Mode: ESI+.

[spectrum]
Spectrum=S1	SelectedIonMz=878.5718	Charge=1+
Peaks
[55.054 8] C4H7+
[57.069 23] C4H9+
[67.054 25] C5H7+
[69.069 10] C5H9+
[71.085 16] C5H11+
[81.069 32] C6H9+
[83.085 12] C6H11+
[85.100 11] C6H13+
[86.096 8] C5H12N+
[93.069 8] C7H9+
[95.085 33] C7H11+
[109.100 17] C8H13+
[123.116 9] C9H15+
[184.072 10] C5H15NO4P+
[188.090 19] C8H14NO4+
[220.035 20] C7H11NO5P+
[263.235 7] C18H31O+
[575.501 100] C37H67O4+
Assignment: Tentatively CCCCCC=CCC=CCCCCCCCC(=O)OC(COC(=O)CCCCCCCCCCCCCCC)COP(=O)(O)OCCNCC1(O)OCC(O)C(O)C1O or a related isomer (C45H84NO13P, [M+H]+). This scan alone may not settle the call. RT 752 s.
Structure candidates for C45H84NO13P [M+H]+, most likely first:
  CCCCCC=CCC=CCCCCCCCC(=O)OC(COC(=O)CCCCCCCCCCCCCCC)COP(=O)(O)OCCNCC1(O)OCC(O)C(O)C1O 65%
  not listed 35%

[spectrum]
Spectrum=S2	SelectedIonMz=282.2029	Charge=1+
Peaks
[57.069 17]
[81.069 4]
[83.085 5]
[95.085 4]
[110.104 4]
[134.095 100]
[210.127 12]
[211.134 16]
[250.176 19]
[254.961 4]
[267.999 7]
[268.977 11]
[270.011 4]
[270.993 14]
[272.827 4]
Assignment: Losses from the precursor: CH4O to 250.176. Low-mass fragments fit 57.069 C4H9+. RT 752 s.

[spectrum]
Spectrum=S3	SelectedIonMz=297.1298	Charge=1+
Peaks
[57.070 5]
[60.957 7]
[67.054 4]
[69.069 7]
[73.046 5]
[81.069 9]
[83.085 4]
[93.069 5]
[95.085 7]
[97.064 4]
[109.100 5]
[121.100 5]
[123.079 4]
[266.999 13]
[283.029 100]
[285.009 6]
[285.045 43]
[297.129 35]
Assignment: Best ion formula, uncertain: C13H22NaO6+. This spectrum alone may not be enough to confirm it. Much of the strong signal is not assigned to this ion. RT 752 s.

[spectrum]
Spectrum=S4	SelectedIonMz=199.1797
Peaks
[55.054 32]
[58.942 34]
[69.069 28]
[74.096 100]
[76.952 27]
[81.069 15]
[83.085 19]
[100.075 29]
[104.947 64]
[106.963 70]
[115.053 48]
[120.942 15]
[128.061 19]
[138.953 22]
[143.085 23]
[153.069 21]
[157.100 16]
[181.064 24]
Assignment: Likely formula C11H22N2O ([M+H]+, ion C11H23N2O+). RT 752 s.

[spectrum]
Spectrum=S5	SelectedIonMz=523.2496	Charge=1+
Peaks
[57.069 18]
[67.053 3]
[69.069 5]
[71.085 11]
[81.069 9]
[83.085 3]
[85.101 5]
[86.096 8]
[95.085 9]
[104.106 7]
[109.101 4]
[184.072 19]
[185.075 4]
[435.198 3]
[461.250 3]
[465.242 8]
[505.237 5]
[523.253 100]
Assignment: Losses from the precursor: H2O to 505.237. Low-mass fragments fit 109.101 C8H13+, 104.106 C5H14NO+, 95.085 C7H11+, 86.096 C5H12N+, 85.101 C6H13+, 83.085 C6H11+, 81.069 C6H9+, 71.085 C5H11+, 69.069 C5H9+, 67.053 C5H7+, 57.069 C4H9+. Possible markers: 104.106 (choline). RT 752 s.

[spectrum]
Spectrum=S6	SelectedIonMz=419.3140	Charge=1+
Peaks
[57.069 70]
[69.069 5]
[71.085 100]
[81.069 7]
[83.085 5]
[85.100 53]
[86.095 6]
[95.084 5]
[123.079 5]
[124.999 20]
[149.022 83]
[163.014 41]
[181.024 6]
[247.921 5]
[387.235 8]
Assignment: Tentative formulas, best first: C26H43O4+ (66% of fragment height). Under C26H43O4+: peaks explained: 149.022 C8H5O3+, 123.079 C8H11O+, 95.084 C7H11+, 85.100 C6H13+, 83.085 C6H11+, 81.069 C6H9+, 71.085 C5H11+, 69.069 C5H9+, 57.069 C4H9+. RT 752 s.

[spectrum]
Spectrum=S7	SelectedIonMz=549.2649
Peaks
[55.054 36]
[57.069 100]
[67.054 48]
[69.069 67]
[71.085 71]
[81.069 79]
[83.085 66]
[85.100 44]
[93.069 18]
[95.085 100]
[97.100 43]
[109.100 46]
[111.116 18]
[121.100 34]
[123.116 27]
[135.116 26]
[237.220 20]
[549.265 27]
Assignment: Low-mass fragments fit 135.116 C10H15+, 123.116 C9H15+, 121.100 C9H13+, 111.116 C8H15+, 109.100 C8H13+, 97.100 C7H13+, 95.085 C7H11+, 93.069 C7H9+, 85.100 C6H13+, 83.085 C6H11+, 81.069 C6H9+, 71.085 C5H11+, 69.069 C5H9+, 67.054 C5H7+, 57.069 C4H9+, 55.054 C4H7+. Tentative formulas, best first: C27H42NaO10+ (100% of fragment height); C24H41N2O12+ (100% of fragment height). RT 753 s.

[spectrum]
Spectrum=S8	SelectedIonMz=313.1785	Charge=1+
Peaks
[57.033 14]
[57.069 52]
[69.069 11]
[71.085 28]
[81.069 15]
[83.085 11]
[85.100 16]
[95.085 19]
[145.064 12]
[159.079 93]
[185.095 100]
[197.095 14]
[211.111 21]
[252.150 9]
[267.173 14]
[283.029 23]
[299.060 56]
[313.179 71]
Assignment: Losses from the precursor: CH2O2 to 267.173. Low-mass fragments fit 95.085 C7H11+, 85.100 C6H13+, 83.085 C6H11+, 81.069 C6H9+, 71.085 C5H11+, 69.069 C5H9+, 57.069 C4H9+, 57.033 C3H5O+. RT 754 s.

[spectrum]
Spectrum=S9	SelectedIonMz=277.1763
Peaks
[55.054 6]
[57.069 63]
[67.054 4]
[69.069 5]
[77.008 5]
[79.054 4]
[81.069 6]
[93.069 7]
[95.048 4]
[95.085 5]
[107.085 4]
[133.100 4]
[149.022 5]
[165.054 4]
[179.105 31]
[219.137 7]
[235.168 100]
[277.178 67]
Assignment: Low-mass fragments fit 93.069 C7H9+, 81.069 C6H9+, 57.069 C4H9+, 55.054 C4H7+. Tentative formulas, best first: C15H26NaO3+ (93% of fragment height). RT 754 s.

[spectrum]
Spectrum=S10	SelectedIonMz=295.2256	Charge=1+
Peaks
[55.054 17] C4H7+
[56.964 100]
[57.069 28] C4H9+
[67.054 15] C5H7+
[69.069 16] C5H9+
[71.085 11] C5H11+
[79.054 8] C6H7+
[81.069 19] C6H9+
[83.085 11] C6H11+
[93.069 14] C7H9+
[95.085 19] C7H11+
[107.085 12] C8H11+
[109.064 9] C7H9O+
[109.100 17] C8H13+
[119.085 15] C9H11+
[121.100 13] C9H13+
[123.079 13] C8H11O+
[277.215 13] C18H29O2+
Assignment: Ion formula C18H31O3+; adduct and structure open. RT 754 s.

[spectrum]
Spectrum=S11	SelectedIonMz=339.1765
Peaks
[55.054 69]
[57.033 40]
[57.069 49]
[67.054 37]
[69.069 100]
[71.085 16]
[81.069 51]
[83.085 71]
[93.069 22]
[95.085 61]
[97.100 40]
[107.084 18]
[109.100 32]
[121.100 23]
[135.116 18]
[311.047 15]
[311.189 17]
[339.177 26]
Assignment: Low-mass fragments fit 135.116 C10H15+, 121.100 C9H13+, 109.100 C8H13+, 107.084 C8H11+, 97.100 C7H13+, 95.085 C7H11+, 93.069 C7H9+, 83.085 C6H11+, 81.069 C6H9+, 71.085 C5H11+, 69.069 C5H9+, 67.054 C5H7+, 57.069 C4H9+, 57.033 C3H5O+, 55.054 C4H7+. Tentative formulas, best first: C16H28NaO6+ (93% of fragment height); C22H27OS+ (93% of fragment height). RT 754 s.

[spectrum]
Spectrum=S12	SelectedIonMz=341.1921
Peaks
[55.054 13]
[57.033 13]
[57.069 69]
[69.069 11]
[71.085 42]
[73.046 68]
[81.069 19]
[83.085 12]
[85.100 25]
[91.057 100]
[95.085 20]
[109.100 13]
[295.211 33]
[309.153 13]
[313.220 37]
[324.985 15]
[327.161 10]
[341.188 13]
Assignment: Low-mass fragments fit 109.100 C8H13+, 95.085 C7H11+, 85.100 C6H13+, 83.085 C6H11+, 81.069 C6H9+, 71.085 C5H11+, 69.069 C5H9+, 57.069 C4H9+, 57.033 C3H5O+, 55.054 C4H7+. RT 755 s.

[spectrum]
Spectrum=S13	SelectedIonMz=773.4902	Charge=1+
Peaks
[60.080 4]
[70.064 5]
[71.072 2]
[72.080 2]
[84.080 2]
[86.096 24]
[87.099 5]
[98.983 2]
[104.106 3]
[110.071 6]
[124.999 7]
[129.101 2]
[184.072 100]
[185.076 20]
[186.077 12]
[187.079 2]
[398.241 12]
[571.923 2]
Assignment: Low-mass fragments fit 110.071 C5H8N3+, 86.096 C5H12N+. RT 756 s.

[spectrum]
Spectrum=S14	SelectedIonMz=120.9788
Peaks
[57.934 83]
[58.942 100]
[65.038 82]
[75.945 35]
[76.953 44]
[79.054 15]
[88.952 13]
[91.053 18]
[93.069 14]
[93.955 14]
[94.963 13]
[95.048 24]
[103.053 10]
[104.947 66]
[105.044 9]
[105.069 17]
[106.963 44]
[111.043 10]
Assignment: Reads as inorganic or metal-containing ion. RT 756 s.

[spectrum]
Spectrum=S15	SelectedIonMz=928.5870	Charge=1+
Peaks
[55.054 20] C4H7+
[57.069 25] C4H9+
[67.054 39] C5H7+
[69.069 30] C5H9+
[79.053 27] C6H7+
[81.069 51] C6H9+
[83.085 28] C6H11+
[91.053 43] C7H7+
[93.069 30] C7H9+
[95.085 50] C7H11+
[105.069 20] C8H9+
[109.100 23] C8H13+
[119.085 26] C9H11+
[121.100 21] C9H13+
[188.091 39] C8H14NO4+
[220.036 42] C7H11NO5P+
[339.288 66] C21H39O3+
[625.517 100]
Assignment: Likely formula C49H86NO13P ([M+H]+, ion C49H87NO13P+). RT 757 s.

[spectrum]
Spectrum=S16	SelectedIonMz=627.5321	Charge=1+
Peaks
[57.069 100] C4H9+
[67.054 77] C5H7+
[69.069 41] C5H9+
[71.085 78] C5H11+
[79.054 48] C6H7+
[81.069 78] C6H9+
[83.085 37] C6H11+
[85.101 46] C6H13+
[91.053 71] C7H7+
[93.069 44] C7H9+
[95.085 91] C7H11+
[97.100 27] C7H13+
[105.069 50] C8H9+
[109.100 44] C8H13+
[119.085 48] C9H11+
[133.100 28] C10H13+
[341.304 83] C21H41O3+
[627.528 36] C41H71O4+ precursor
Assignment: Best ion formula, uncertain: C41H71O4+. RT 757 s.

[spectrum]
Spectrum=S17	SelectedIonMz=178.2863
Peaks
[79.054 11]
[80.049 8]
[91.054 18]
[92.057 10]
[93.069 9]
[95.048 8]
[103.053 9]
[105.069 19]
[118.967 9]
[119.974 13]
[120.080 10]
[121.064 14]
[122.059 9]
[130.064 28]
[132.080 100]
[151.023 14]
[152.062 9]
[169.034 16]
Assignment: Unassigned. RT 757 s.

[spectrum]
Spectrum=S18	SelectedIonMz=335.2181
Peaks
[55.054 7] C4H7+
[56.964 5]
[69.069 7] C5H9+
[81.069 13] C6H9+
[83.085 5] C6H11+
[84.959 15]
[95.085 11] C7H11+
[107.085 6] C8H11+
[109.100 8] C8H13+
[121.100 5] C9H13+
[123.041 16] C5H8NaO2+
[123.079 6] C8H11O+
[233.007 8]
[277.178 10]
[321.226 18]
[329.966 5]
[335.218 100] C18H32NaO4+ precursor
Assignment: Best ion formula, uncertain: C18H32NaO4+. This scan alone may not settle the call. RT 758 s.

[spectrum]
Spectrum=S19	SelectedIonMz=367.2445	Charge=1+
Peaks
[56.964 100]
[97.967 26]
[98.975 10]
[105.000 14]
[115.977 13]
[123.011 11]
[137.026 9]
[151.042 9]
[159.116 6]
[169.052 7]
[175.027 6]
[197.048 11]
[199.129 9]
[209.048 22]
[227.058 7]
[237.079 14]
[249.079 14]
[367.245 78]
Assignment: Low-mass fragments fit 159.116 C12H15+. RT 761 s.

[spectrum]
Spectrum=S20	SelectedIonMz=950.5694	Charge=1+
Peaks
[67.054 7] C5H7+
[70.065 6] C4H8N+
[84.080 7] C5H10N+
[86.096 10] C5H12N+
[91.053 7] C7H7+
[95.085 8] C7H11+
[110.070 7]
[120.965 41]
[164.007 27] C2H8NNaO4P+
[192.062 10] C8H11NNaO3+
[206.018 48] C4H10NNaO5P+
[210.072 11] C8H13NNaO4+
[228.083 21] C8H15NNaO5+
[242.017 7] C7H10NNaO5P+
[290.039 100] C8H14NNaO7P+
[308.049 20] C8H16NNaO8P+
[326.060 76] C8H18NNaO9P+
[647.498 16]
Assignment: Likely formula C49H86NO13P ([M+Na]+, ion C49H86NNaO13P+). Another ion of the same compound would help confirm this. RT 761 s.

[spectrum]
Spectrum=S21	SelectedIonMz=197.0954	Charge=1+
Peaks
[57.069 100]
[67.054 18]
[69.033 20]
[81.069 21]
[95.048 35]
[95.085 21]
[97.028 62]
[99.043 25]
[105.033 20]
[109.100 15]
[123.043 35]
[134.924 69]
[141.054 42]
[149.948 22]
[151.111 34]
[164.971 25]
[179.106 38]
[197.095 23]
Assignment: Best ion formula, uncertain: C14H13O+. Much of the strong signal is not assigned to this ion. RT 762 s.

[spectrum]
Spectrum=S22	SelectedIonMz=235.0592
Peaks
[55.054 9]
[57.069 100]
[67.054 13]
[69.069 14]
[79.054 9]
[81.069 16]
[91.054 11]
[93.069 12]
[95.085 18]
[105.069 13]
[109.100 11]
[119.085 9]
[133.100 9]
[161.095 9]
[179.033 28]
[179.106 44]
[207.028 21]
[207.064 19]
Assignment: Ion formula C12H11O5+; adduct and structure open. RT 762 s.

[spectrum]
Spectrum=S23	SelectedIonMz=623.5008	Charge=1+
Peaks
[57.069 100] C4H9+
[67.054 74] C5H7+
[69.069 27] C5H9+
[71.085 82] C5H11+
[79.053 58] C6H7+
[81.069 72] C6H9+
[83.085 35] C6H11+
[85.100 49] C6H13+
[91.053 80] C7H7+
[93.069 57] C7H9+
[95.085 83] C7H11+
[105.069 43] C8H9+
[109.100 37] C8H13+
[117.069 35] C9H9+
[119.085 36] C9H11+
[131.085 42] C10H11+
[145.100 24] C11H13+
[623.502 45] C41H67O4+ precursor
Assignment: Best ion formula, uncertain: C41H67O4+. RT 763 s.

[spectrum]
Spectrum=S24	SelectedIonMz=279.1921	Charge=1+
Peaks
[55.054 8] C4H7+
[57.069 17] C4H9+
[67.054 26] C5H7+
[69.069 19] C5H9+
[71.085 9] C5H11+
[81.069 27] C6H9+
[93.069 9] C7H9+
[95.085 28] C7H11+
[107.085 12] C8H11+
[109.100 24] C8H13+
[121.100 14] C9H13+
[137.095 39] C9H13O+
[149.022 100]
[219.056 9]
[229.000 17]
[247.063 12]
[261.078 16]
[279.193 9] C15H28NaO3+ precursor
Assignment: Best ion formula, uncertain: C15H28NaO3+. This scan alone may not settle the call. RT 763 s.

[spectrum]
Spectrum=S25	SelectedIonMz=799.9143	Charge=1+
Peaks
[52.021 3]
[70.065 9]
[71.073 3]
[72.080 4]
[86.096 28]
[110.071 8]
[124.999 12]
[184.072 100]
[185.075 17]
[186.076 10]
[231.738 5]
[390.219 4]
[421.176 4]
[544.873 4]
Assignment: Low-mass fragments fit 110.071 C5H8N3+, 86.096 C5H12N+, 70.065 C4H8N+. RT 764 s.

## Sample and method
Instrument: Orbitrap Fusion Lumos
Sample: method: C18 HSS T3, positive mode; run type: blank
Title: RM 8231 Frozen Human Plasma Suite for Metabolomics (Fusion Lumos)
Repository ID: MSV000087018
